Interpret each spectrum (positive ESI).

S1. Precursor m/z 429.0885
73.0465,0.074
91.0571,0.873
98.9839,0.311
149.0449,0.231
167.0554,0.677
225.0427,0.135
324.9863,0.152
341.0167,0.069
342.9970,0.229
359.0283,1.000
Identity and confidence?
Reads as siloxane background ion. It comes off at 0.1 min.

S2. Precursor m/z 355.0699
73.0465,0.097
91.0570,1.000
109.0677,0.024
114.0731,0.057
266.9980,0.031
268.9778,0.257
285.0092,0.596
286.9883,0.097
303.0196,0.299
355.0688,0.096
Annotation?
Reads as siloxane background ion. It comes off at 0.3 min.

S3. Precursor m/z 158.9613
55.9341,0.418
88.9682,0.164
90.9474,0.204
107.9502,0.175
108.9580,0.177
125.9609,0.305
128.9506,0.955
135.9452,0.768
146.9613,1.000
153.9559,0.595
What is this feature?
Reads as inorganic or metal-containing ion. It comes off at 0.6 min.

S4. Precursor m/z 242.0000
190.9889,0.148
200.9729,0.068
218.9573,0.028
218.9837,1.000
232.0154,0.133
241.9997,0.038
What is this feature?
Reads as inorganic or metal-containing ion. It comes off at 0.6 min.

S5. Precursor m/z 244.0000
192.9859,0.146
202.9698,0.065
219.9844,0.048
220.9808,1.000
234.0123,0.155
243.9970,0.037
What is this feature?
Reads as inorganic or metal-containing ion. It comes off at 0.7 min.

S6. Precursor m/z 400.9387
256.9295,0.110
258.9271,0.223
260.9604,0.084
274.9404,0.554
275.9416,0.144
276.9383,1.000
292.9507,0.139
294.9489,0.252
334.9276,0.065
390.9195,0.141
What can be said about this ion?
Reads as inorganic or metal-containing ion. It comes off at 0.7 min.

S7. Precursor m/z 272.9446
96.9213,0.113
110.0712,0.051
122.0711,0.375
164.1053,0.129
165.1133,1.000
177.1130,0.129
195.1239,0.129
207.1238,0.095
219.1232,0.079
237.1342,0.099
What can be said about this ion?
Reads as inorganic or metal-containing ion. A better scan would help confirm this. It comes off at 0.8 min.

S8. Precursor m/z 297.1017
81.0444,0.026
122.0711,1.000 C6H8N3+
123.0789,0.028
150.0662,0.029
188.1176,0.022
205.1444,0.027
269.1064,0.048 C11H17N4O2S+ (CO lost)
269.1429,0.056
297.1010,0.242 precursor
Best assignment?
Best ion formula, uncertain: C12H17N4O3S+. It comes off at 0.9 min.

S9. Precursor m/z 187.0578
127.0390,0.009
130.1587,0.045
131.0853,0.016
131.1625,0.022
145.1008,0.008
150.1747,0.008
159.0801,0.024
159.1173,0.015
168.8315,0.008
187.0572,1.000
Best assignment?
No annotation. It comes off at 1.0 min.

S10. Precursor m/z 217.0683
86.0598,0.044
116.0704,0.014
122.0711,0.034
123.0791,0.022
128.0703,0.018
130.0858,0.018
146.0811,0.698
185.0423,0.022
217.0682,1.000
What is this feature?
Small ions: 86.0598 C4H8NO+. It comes off at 1.0 min.

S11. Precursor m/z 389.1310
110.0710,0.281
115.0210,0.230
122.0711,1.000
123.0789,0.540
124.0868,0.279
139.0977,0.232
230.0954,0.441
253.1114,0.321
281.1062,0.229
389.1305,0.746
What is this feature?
Ion formula C17H22N2NaO7+; adduct and structure open. This ion alone may not settle the call. It comes off at 1.2 min.

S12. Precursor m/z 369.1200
122.0711,0.276 C6H8N3+
123.0790,0.023
221.1395,0.134 C11H17N4O+
249.1343,1.000 C12H17N4O2+
323.1169,0.124 C14H19N4O3S+ (CH2O2 lost)
341.1273,0.024
351.1125,0.035
369.1224,0.253 precursor
Annotation?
Best ion formula, uncertain: C15H21N4O5S+. It comes off at 1.2 min.

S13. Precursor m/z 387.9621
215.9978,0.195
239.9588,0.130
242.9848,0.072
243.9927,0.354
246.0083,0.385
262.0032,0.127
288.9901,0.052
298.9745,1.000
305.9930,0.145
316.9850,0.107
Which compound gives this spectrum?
Reads as iron adduct ion (FeC14H8N2O8+). It comes off at 1.5 min.

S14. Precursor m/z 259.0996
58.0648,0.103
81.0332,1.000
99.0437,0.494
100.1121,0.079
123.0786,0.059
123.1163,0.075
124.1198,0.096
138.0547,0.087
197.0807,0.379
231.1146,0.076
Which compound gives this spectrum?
Small ions: 123.1163 C9H15+, 99.0437 C5H7O2+, 81.0332 C5H5O+, 58.0648 C3H8N+. It comes off at 1.5 min.

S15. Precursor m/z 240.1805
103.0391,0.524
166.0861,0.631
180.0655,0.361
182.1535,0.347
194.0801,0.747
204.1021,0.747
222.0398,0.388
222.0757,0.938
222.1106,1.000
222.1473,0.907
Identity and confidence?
Ion formula C10H26NO5+; adduct and structure open. A better scan would help confirm this. It comes off at 1.7 min.

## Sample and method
Source: Ostreopsis
Mass spectrometer: LTQ Orbitrap Elite
Extract: PPL solid phase extraction at pH 2
Material: culture supernatant
Study: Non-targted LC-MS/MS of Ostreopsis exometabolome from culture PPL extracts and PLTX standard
